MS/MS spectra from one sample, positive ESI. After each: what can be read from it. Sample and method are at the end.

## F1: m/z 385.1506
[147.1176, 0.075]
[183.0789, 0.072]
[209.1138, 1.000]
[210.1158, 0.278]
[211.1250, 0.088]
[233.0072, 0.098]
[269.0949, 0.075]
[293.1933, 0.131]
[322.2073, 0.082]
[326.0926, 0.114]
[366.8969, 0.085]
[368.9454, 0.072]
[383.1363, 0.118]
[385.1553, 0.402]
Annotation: Likely formula C16H26O9 ([M+Na]+, ion C16H26NaO9+). A better scan would help confirm this. (p = 0.92). Observed at 2.7 min.
Fragment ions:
m/z 147.1176 C11H15+
m/z 209.1138 C10H18NaO3+

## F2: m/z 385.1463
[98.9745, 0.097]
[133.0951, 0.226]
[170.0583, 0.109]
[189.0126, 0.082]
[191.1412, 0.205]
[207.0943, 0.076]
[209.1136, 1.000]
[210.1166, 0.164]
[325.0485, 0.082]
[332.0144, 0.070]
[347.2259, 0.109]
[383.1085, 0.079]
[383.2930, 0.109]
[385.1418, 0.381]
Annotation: Likely formula C16H26O9 ([M+Na]+, ion C16H26NaO9+). A better scan would help confirm this. (p = 0.92). Observed at 2.7 min.
Fragment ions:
m/z 209.1136 C10H18NaO3+
m/z 385.1418 C16H26NaO9+ (precursor)

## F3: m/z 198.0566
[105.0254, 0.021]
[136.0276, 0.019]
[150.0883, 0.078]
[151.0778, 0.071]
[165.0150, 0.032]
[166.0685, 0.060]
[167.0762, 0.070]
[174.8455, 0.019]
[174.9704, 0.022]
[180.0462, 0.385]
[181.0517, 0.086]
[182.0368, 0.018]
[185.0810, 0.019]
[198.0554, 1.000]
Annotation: Tentative composition C9H12NO2S+. (p = 0.50). Observed at 2.7 min.
Fragment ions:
m/z 180.0462 C9H10NOS+ (H2O lost)
m/z 198.0554 C9H12NO2S+ (precursor)

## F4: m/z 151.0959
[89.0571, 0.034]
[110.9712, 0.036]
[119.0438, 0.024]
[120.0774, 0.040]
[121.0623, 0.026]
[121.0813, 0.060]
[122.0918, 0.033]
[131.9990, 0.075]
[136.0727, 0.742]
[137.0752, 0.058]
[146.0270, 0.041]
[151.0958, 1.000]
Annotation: Tentative composition C7H11N4+. (p = 0.63). Observed at 2.7 min.

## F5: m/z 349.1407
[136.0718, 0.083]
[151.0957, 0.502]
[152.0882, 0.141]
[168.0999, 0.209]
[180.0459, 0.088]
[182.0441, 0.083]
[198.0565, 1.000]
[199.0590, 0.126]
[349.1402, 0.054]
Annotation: Tentative composition C20H22NaO4+. Another ion of the same compound would help confirm this. Some main peaks are unassigned, so the spectrum may be mixed. Observed at 2.8 min.

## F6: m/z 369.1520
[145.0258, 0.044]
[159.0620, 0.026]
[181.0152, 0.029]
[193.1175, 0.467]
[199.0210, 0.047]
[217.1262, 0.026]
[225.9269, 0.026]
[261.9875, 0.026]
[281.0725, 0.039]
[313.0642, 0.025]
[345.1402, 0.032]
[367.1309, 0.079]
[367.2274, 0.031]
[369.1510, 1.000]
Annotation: Ion formula C16H26NaO8+; adduct and structure open. A better scan would help confirm this. (p = 0.93). Observed at 2.8 min.
Fragment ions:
m/z 145.0258 C7H6NaO2+
m/z 159.0620 C5H12NaO4+
m/z 193.1175 C10H18NaO2+
m/z 369.1510 C16H26NaO8+ (precursor)

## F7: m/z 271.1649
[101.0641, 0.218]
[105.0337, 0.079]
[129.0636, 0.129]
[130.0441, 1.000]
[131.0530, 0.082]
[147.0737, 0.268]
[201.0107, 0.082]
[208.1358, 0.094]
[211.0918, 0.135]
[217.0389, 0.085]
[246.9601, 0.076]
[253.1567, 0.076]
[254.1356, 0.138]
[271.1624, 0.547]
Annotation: Likely formula C13H22N2O4 ([M+H]+, ion C13H23N2O4+). Some main peaks are unassigned, so the spectrum may be mixed. Observed at 2.8 min.

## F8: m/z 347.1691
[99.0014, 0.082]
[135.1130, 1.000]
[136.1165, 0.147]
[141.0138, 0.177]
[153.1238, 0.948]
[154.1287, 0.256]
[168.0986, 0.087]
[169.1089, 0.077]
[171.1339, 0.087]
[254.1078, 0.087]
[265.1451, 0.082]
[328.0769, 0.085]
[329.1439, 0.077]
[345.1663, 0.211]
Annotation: Tentative composition C16H27O8+. Some main peaks are unassigned, so the spectrum may be mixed. Observed at 2.8 min.

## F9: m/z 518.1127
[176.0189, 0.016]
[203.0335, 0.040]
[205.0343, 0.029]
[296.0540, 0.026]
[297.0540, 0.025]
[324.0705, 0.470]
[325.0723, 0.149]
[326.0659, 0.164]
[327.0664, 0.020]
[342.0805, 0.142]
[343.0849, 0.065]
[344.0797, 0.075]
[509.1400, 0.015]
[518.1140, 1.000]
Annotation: Ion formula C24H22ClFN3O7+; adduct and structure open. Observed at 2.8 min.

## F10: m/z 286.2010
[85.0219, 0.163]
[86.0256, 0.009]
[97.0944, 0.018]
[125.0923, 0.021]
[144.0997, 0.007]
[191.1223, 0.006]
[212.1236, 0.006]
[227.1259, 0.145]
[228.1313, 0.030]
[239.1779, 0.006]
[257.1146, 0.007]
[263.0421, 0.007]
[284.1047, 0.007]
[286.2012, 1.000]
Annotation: Ion formula C15H28NO4+; adduct and structure open. A better scan would help confirm this. Observed at 2.9 min.

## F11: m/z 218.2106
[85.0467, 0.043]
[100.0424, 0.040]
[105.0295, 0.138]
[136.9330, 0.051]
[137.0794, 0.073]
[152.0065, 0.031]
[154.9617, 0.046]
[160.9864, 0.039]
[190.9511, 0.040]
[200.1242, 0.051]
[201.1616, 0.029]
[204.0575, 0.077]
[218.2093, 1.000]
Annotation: Tentative composition C12H28NO2+. A better scan would help confirm this. Observed at 2.9 min.

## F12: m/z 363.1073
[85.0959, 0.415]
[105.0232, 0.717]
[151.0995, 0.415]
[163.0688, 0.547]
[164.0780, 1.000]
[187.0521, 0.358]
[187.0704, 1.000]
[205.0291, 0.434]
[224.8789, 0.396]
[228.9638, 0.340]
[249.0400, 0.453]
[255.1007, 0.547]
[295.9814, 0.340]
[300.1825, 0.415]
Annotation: Tentative composition C16H20NaO8+. A better scan would help confirm this. Some main peaks are unassigned, so the spectrum may be mixed. Observed at 2.9 min.

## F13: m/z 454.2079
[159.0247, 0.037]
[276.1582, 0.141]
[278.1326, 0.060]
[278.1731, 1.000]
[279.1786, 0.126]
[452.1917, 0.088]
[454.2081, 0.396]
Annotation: Likely formula C22H31NO9 ([M+H]+, ion C22H32NO9+). A better scan would help confirm this. (p = 0.85). Observed at 2.9 min.
Fragment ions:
m/z 276.1582 C16H22NO3+
m/z 278.1731 C16H24NO3+
m/z 454.2081 C22H32NO9+ (precursor)
Candidates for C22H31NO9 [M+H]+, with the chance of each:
O=C(O)C1OC(Oc2cc(CCCCC(=O)N3CCCCC3)ccc2O)C(O)C(O)C1O (in silico), p=0.07
O=C(O)C1OC(Oc2ccc(CCCCC(=O)N3CCCCC3)cc2O)C(O)C(O)C1O (in silico), p=0.07
none of these, p=0.86

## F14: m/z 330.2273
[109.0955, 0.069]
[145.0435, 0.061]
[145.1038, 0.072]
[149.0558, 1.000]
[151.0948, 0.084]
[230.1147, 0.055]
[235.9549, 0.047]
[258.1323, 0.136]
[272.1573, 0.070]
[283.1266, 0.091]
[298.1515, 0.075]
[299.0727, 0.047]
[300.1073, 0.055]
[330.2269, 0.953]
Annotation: Ion formula C17H32NO5+; adduct and structure open. A better scan would help confirm this. Observed at 2.9 min.

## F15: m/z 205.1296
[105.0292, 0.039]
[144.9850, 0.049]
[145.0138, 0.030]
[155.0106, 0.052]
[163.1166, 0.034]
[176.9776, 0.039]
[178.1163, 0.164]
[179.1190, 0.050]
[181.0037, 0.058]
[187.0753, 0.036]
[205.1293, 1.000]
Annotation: Ion formula C10H18N2NaO+; adduct and structure open. A better scan would help confirm this. Observed at 3.0 min.

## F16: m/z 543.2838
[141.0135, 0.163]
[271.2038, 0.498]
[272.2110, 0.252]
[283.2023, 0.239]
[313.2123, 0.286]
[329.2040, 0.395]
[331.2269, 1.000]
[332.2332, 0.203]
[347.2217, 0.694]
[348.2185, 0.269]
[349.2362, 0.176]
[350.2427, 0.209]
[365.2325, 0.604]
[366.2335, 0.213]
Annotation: Likely formula C27H42O11 ([M+H]+, ion C27H43O11+). A better scan would help confirm this. (p = 0.78). Observed at 3.0 min.
Fragment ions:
m/z 271.2038 C19H27O+
m/z 283.2023 C20H27O+
m/z 313.2123 C21H29O2+
m/z 331.2269 C21H31O3+
m/z 347.2217 C21H31O4+
m/z 349.2362 C21H33O4+
m/z 365.2325 C21H33O5+
Candidates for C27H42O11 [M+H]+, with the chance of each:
CC12CCC(OC3OC(C(=O)O)C(O)C(O)C3O)CC1CCC1C2C(=O)CC2(C)C1CCC2(O)C(O)CO, p=0.12
Cortolone-3-glucuronide, CC12CC(OC3OC(C(=O)O)C(O)C(O)C3O)CCC1CCC1C2C(=O)CC2(C)C1CCC2(O)C(O)CO, p=0.08
CC12CCC(O)CC1CCC1C2C(O)CC2(C)C1CCC2(O)C(=O)COC1OC(C(=O)O)C(O)C(O)C1O, p=0.04
none of these, p=0.76

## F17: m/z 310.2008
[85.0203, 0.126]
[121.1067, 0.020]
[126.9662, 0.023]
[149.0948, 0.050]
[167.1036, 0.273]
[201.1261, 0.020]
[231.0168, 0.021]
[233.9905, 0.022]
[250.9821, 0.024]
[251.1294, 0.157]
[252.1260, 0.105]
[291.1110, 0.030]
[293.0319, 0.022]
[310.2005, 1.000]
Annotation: Tentative composition C17H28NO4+. A better scan would help confirm this. Observed at 3.0 min.

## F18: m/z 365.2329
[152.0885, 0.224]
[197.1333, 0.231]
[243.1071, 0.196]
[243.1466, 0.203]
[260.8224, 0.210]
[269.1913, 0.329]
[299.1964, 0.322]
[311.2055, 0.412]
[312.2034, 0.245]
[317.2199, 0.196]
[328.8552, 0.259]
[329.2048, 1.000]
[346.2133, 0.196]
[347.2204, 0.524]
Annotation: Tentative composition C21H33O5+. Observed at 3.0 min.

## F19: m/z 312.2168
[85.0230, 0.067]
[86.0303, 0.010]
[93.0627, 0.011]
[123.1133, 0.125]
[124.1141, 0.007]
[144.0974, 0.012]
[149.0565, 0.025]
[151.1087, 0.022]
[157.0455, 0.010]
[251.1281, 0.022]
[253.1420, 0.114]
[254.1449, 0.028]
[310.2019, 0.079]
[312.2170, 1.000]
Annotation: Tentative composition C17H30NO4+. Observed at 3.0 min.

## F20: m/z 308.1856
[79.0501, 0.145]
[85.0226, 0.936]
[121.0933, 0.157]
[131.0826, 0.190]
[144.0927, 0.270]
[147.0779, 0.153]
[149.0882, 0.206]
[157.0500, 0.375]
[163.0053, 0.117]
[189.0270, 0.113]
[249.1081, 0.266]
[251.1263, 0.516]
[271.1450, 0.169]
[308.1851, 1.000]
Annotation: Ion formula C17H26NO4+; adduct and structure open. A better scan would help confirm this. Some main peaks are unassigned, so the spectrum may be mixed. Observed at 3.0 min.

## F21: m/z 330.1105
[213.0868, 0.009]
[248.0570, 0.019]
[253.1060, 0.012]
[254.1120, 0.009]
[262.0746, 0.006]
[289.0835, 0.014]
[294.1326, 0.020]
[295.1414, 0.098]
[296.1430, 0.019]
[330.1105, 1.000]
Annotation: Tentative composition C16H17ClN5O+. (p = 0.63). Observed at 3.0 min.
Fragment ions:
m/z 248.0570 C12H11ClN3O+ (C4H6N2 lost)
m/z 253.1060 C14H13N4O+ (C2H4ClN lost)
m/z 262.0746 C13H13ClN3O+ (C3H4N2 lost)
m/z 289.0835 C14H14ClN4O+ (C2H3N lost)
m/z 294.1326 C16H16N5O+ (HCl lost)
m/z 330.1105 C16H17ClN5O+ (precursor)

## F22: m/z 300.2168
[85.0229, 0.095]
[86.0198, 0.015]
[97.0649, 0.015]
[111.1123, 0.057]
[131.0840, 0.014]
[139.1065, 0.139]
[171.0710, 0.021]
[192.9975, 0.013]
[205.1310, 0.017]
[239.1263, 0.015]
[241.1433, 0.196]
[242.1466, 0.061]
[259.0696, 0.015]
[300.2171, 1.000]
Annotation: Ion formula C16H30NO4+; adduct and structure open. Observed at 3.1 min.

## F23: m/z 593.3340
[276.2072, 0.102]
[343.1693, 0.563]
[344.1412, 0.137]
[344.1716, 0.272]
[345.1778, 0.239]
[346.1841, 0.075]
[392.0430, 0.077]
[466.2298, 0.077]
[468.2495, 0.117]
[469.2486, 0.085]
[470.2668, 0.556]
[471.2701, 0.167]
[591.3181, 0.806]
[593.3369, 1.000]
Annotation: Tentative composition C33H45N4O6+. Class: Tetrapyrroles and derivatives. (p = 0.68). Observed at 3.1 min.
Fragment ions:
m/z 276.2072 C16H26N3O+
m/z 343.1693 C24H23O2+
m/z 344.1412 C21H18N3O2+
m/z 466.2298 C26H32N3O5+
m/z 469.2486 C30H33N2O3+
m/z 593.3369 C33H45N4O6+ (precursor)
Candidates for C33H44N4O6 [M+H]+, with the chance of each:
Urobilinogen, CCC1=C(C)C(Cc2[nH]c(Cc3[nH]c(CC4NC(=O)C(C)=C4CC)c(C)c3CCC(=O)O)c(CCC(=O)O)c2C)NC1=O, p=0.46
CCC1=C(C)C(CC2=C(C)C(CCC(=O)O)C(=Cc3[nH]c(C=C4N=C(O)C(C)C4CC)c(C)c3CCC(=O)O)N2)NC1=O, p=0.03
none of these, p=0.51

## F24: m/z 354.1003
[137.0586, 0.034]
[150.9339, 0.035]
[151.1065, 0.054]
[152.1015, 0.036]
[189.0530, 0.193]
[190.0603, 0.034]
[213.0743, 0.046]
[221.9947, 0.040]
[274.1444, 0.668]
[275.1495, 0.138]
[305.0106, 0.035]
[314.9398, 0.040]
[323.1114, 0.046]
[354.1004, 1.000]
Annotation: Likely formula C16H19NO6S ([M+H]+, ion C16H20NO6S+). (p = 0.89). Observed at 3.1 min.
Fragment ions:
m/z 137.0586 C8H9O2+
m/z 189.0530 C11H9O3+
m/z 274.1444 C16H20NO3+ (SO3 lost)
m/z 354.1004 C16H20NO6S+ (precursor)
Candidates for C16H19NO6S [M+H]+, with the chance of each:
O=C(C=CC=Cc1ccc(OS(=O)(=O)O)c(O)c1)N1CCCCC1 (in silico), p=0.08
O=C(C=CC=Cc1ccc(O)c(OS(=O)(=O)O)c1)N1CCCCC1 (in silico), p=0.07
none of these, p=0.85

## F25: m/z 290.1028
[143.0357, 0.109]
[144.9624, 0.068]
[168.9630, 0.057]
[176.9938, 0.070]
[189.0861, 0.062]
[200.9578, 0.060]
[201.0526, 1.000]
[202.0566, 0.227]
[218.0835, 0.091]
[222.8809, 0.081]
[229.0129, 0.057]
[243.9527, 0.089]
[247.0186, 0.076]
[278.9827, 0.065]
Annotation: Likely formula C15H15NO5 ([M+H]+, ion C15H16NO5+). Class: Carboxylic acids and derivatives. A better scan would help confirm this. (p = 0.91). Observed at 3.1 min.
Fragment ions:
m/z 201.0526 C12H9O3+ (C3H7NO2 lost)
Candidates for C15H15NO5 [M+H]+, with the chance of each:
CC(NC(=O)C=CC=Cc1ccc2c(c1)OCO2)C(=O)O, p=0.19
COC(=O)CNC(=O)C=CC=Cc1ccc2c(c1)OCO2, p=0.13
none of these, p=0.68

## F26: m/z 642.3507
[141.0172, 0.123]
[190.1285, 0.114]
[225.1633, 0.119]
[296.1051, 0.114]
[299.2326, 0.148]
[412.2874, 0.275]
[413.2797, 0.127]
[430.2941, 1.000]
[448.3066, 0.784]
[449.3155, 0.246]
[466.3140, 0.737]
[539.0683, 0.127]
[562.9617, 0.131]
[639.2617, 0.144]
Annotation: Likely formula C32H51NO12 ([M+H]+, ion C32H52NO12+). A better scan would help confirm this. (p = 0.70). Observed at 3.2 min.
Fragment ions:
m/z 141.0172 C6H5O4+
m/z 225.1633 C17H21+
m/z 296.1051 C21H14NO+
m/z 299.2326 C21H31O+
m/z 412.2874 C19H42NO8+
m/z 413.2797 C30H37O+
m/z 430.2941 C26H40NO4+
m/z 448.3066 C26H42NO5+
m/z 466.3140 C26H44NO6+
Candidates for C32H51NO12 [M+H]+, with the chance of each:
CC(CCC(=O)NCC(=O)O)C1CCC2C3C(O)CC4CC(OC5OC(C(=O)O)C(O)C(O)C5O)CCC4(C)C3CC(O)C12C, p=0.25
CC(CCC(=O)NCC(=O)O)C1CCC2C3CCC4CC(OC5OC(C(=O)O)C(O)C(O)C5O)CC(O)C4(C)C3CC(O)C12C, p=0.03
none of these, p=0.72

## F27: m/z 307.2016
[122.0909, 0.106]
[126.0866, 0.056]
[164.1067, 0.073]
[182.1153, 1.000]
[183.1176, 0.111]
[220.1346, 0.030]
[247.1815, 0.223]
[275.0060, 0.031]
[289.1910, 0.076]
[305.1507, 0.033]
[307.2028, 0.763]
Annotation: Likely formula C17H26N2O3 ([M+H]+, ion C17H27N2O3+). (p = 0.79). Observed at 3.2 min.
Fragment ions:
m/z 164.1067 C10H14NO+
m/z 182.1153 C10H16NO2+
m/z 247.1815 C15H23N2O+ (C2H4O2 lost)
m/z 289.1910 C17H25N2O2+ (H2O lost)
m/z 307.2028 C17H27N2O3+ (precursor)

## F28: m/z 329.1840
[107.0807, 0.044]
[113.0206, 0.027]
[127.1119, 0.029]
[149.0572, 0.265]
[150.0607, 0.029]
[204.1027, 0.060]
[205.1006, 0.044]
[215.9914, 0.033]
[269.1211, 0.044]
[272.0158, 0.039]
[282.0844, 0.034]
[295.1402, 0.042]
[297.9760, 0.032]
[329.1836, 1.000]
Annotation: Likely formula C17H26N2O3 ([M+Na]+, ion C17H26N2NaO3+). Another ion of the same compound would help confirm this. (p = 0.75). Observed at 3.2 min.
Fragment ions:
m/z 107.0807 C3H11N2O2+
m/z 113.0206 C3H6NaO3+
m/z 127.1119 C8H15O+
m/z 149.0572 C7H10NaO2+
m/z 204.1027 C12H14NO2+
m/z 205.1006 C16H13+
m/z 329.1836 C17H26N2NaO3+ (precursor)

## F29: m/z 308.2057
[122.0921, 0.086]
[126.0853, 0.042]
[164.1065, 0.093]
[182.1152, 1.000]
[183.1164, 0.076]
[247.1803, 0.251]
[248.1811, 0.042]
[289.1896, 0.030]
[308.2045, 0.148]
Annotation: Likely formula C17H26N2O3 ([M+H]+, ion C17H27N2O3+). What was isolated is the M+1 isotope of that ion. (p = 0.72). Observed at 3.2 min.

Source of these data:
Species: Homo sapiens
Instrument: maXis
Study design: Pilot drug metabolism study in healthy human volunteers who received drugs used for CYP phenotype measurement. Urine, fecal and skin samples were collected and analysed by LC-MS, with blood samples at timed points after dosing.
Sample: material: urine; clinical group: healthy
Project: DrugMetabolism
Keywords: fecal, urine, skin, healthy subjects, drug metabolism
